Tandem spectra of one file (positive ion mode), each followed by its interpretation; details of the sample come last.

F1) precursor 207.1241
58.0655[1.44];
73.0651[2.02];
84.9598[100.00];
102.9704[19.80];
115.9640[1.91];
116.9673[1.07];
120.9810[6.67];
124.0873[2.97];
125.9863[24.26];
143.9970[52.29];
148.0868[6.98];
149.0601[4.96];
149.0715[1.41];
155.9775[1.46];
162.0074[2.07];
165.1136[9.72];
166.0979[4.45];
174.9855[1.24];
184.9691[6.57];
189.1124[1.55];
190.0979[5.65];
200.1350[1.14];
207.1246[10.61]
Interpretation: Best ion formula, uncertain: C10H15N4O+. The call may need more than this one scan. Much of the strong signal is not assigned to this ion. It comes off at 5.1 min.

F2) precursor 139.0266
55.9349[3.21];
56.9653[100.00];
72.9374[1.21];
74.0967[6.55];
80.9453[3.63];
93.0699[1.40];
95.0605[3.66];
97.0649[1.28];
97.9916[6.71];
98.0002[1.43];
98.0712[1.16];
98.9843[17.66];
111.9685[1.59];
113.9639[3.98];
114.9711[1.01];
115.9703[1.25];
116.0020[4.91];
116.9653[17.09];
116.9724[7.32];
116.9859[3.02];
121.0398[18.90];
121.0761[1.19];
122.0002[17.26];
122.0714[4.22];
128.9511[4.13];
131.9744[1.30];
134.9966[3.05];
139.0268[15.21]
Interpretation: Precursor loses NH3 to 122.0002. It comes off at 5.1 min.

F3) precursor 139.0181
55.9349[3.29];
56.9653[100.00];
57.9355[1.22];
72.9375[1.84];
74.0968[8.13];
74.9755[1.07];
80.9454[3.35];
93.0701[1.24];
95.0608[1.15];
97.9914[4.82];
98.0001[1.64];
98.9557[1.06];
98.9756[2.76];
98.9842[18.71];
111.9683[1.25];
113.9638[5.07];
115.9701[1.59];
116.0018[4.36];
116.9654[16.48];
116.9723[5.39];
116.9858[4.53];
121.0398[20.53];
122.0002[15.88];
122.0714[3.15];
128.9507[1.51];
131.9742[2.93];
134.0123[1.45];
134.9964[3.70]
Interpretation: Reads as inorganic or metal-containing ion. (p = 0.80). It comes off at 5.1 min.

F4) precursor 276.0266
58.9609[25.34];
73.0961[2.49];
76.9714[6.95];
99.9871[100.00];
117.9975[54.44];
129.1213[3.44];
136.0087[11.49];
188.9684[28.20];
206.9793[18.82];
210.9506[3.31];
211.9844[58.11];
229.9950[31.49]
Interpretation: Reads as inorganic or metal-containing ion. (p = 0.80). It comes off at 5.1 min.

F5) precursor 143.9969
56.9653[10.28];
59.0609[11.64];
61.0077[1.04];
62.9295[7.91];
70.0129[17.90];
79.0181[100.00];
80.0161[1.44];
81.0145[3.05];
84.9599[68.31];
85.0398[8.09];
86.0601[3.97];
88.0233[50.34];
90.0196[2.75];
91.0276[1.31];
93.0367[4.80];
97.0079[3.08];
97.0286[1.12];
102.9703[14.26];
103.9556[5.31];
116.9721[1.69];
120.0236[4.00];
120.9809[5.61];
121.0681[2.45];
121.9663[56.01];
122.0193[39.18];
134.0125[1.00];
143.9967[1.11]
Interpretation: Unknown. It comes off at 5.1 min.

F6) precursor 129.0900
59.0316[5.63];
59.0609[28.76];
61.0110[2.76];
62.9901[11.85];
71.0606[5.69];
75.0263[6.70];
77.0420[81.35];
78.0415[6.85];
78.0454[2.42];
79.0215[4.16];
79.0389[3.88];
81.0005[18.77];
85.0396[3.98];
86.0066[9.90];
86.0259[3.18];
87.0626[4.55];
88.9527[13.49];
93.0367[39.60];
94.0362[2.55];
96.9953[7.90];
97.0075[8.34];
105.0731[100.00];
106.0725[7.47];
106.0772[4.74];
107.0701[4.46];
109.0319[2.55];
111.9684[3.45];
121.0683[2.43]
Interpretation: Not annotated. It comes off at 5.2 min.

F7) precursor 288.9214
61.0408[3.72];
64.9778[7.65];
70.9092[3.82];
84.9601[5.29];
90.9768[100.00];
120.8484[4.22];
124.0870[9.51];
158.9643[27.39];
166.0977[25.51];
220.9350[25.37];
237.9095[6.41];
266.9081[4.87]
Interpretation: Reads as inorganic or metal-containing ion. (p = 0.80). It comes off at 5.2 min.

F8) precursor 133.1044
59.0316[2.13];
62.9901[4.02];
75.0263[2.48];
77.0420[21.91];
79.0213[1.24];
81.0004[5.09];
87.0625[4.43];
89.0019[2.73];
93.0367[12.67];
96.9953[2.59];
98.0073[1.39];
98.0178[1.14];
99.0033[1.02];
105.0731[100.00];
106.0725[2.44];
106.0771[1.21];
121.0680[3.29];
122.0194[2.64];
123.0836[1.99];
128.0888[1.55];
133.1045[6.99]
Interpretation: Likely formula C7H16S ([M+H]+, ion C7H17S+). Class: Thiols. (p = 0.83). It comes off at 5.2 min.
Peak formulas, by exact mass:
  133.1045 precursor
  105.0731 C5H13S+ loss of C2H4
  77.0420 C3H9S+ loss of C4H8
Possible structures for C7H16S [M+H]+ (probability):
  Heptane-1-thiol, CCCCCCCS, p=26%
  something else, p=74%

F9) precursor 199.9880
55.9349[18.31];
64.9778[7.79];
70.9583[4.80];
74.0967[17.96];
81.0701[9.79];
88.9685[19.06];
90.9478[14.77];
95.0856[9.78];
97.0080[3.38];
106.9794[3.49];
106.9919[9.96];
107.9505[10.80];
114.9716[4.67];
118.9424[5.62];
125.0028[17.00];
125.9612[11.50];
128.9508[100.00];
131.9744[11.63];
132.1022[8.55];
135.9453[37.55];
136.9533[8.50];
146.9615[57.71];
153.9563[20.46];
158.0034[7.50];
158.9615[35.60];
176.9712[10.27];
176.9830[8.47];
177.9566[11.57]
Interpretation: Reads as inorganic or metal-containing ion. (p = 0.80). It comes off at 5.2 min.

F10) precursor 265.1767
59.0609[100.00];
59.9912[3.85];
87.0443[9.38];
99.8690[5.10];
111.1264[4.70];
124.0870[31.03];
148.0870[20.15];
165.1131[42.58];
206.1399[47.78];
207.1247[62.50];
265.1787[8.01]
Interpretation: Unassigned. It comes off at 5.2 min.

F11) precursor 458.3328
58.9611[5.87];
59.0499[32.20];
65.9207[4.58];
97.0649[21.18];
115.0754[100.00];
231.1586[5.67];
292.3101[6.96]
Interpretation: Unassigned. It comes off at 5.2 min.

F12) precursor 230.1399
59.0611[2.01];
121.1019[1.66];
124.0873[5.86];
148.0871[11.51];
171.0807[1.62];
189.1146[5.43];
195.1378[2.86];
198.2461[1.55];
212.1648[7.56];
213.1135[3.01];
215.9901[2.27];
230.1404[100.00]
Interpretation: Best ion formula, uncertain: C12H16N5+. The call may need more than this one scan. (p = 0.84). It comes off at 5.2 min.
Peak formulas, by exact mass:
  230.1404 precursor
  213.1135 C12H13N4+ loss of NH3
  189.1146 C10H13N4+ loss of C2H3N
  148.0871 C8H10N3+ loss of C4H6N2
  124.0873 C6H10N3+ loss of C6H6N2
  121.1019 C9H13+ loss of C3H3N5
  59.0611 C2H7N2+ loss of C10H9N3

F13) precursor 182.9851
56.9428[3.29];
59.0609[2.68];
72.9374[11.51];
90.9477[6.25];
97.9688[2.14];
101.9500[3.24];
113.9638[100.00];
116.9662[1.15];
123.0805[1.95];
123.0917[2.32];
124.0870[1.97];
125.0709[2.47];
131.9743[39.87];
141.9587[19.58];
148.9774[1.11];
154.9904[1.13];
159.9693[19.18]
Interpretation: Reads as inorganic or metal-containing ion. (p = 0.80). It comes off at 5.3 min.

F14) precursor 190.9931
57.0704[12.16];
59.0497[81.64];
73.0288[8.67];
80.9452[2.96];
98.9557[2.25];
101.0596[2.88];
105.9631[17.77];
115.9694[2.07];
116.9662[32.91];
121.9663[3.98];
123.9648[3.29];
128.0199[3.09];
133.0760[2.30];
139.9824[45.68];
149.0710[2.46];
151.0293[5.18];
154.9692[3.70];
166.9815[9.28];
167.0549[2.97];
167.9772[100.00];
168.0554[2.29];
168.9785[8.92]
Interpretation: Reads as inorganic or metal-containing ion. (p = 0.80). It comes off at 5.3 min.

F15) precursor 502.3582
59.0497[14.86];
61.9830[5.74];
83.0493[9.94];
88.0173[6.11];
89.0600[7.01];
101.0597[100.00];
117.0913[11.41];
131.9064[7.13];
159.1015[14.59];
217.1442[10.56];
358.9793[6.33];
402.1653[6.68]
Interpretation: Best ion formula, uncertain: C23H52NO10+. (p = 0.72). It comes off at 5.3 min.
Peak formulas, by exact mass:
  217.1442 C11H21O4+
  159.1015 C8H15O3+
  117.0913 C6H13O2+
  101.0597 C5H9O2+
  89.0600 C4H9O2+
  83.0493 C5H7O+
  59.0497 C3H7O+

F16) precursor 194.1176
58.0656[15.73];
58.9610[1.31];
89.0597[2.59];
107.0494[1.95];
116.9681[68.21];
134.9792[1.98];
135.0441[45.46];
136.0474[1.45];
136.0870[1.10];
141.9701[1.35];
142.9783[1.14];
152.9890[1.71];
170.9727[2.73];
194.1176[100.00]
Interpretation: Ion formula C11H16NO2+; adduct and structure open. It comes off at 5.3 min.

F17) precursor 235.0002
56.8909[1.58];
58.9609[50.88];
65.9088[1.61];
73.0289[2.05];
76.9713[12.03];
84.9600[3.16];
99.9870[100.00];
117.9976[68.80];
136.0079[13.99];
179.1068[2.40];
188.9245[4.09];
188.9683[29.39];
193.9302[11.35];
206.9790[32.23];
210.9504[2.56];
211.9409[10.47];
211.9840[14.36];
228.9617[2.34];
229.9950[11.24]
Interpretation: Reads as inorganic or metal-containing ion. (p = 0.80). It comes off at 5.3 min.

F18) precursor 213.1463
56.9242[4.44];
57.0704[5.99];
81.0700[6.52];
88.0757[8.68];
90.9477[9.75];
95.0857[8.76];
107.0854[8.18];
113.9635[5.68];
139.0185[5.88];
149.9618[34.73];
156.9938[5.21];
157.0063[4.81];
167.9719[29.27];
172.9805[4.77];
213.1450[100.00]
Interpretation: Ion formula C10H22NaO3+; adduct and structure open. This ion alone may not settle the call. It comes off at 5.3 min.

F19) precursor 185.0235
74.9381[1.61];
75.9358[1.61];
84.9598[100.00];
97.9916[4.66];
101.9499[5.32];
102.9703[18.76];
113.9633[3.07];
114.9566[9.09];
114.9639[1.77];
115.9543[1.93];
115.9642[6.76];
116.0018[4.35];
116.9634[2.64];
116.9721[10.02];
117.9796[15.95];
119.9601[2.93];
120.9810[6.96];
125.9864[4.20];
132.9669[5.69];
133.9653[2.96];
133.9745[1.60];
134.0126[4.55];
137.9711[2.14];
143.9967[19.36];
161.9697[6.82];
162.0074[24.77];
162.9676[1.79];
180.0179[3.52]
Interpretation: Reads as calcium adduct ion (CaC5H9N2O3+). (p = 0.93). It comes off at 5.3 min.

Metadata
Acquired on: Q-Exactive plus
Run type: blank
Title: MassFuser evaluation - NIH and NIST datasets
Keywords: MassFuser, Q-Exactive, Standard mixture, Matrix
